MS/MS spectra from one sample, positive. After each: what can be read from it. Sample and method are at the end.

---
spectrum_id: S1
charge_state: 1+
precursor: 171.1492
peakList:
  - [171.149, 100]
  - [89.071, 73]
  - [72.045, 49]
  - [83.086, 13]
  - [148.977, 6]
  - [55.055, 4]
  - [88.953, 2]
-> C9H19N2O+; most likely C9H18N2O as [M+H]+. No structure assigned. RT = 285 s.
Fragment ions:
171.149 precursor
89.071 C3H9N2O+ loss of C6H10
83.086 C6H11+ loss of C3H8N2O
72.045 C3H6NO+ loss of C6H13N
55.055 C4H7+
Structure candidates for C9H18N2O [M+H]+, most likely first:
3-Cyclohexyl-1,1-dimethylurea, CN(C)C(=O)NC1CCCCC1 (14%)
not listed (86%)

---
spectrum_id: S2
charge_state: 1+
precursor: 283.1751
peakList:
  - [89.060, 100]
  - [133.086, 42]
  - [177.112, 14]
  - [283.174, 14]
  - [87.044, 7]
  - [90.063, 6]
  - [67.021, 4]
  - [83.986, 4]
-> Tentatively Hexaethylene glycol, OCCOCCOCCOCCOCCOCCO (C12H26O7, [M+H]+). Likely class: Organooxygen compounds. RT = 285 s.
Fragment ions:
283.174 precursor
177.112 C8H17O4+
133.086 C6H13O3+
89.060 C4H9O2+
87.044 C4H7O2+
Structure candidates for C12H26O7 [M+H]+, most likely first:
Hexaethylene glycol, OCCOCCOCCOCCOCCOCCO (64%)
not listed (36%)

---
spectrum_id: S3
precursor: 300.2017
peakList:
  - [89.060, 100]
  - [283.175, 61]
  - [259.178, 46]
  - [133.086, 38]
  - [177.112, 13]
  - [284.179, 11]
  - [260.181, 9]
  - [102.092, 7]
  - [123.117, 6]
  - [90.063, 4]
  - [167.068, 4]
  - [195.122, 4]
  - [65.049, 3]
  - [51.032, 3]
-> [M+NH4]+ of C12H26O7, probably Hexaethylene glycol, OCCOCCOCCOCCOCCOCCO. Likely class: Organooxygen compounds. This scan alone may not settle the call. RT = 284 s.
Fragment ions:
283.175 C12H27O7+ loss of NH3
133.086 C6H13O3+ (*CCOCCOCCO)
123.117 C9H15+
89.060 C4H9O2+ (*CCOCCO)
Structure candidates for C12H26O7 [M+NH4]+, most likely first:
Hexaethylene glycol, OCCOCCOCCOCCOCCOCCO (88%)
not listed (12%)

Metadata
Species: Mitragyna speciosa
Mass spectrometer: Q Exactive Plus
Material: leaf
Strain: red vein
Method: positive mode, Q Exactive Plus
Dataset: Mitragyna speciosa alkaloid fraction from MeOH crude extract
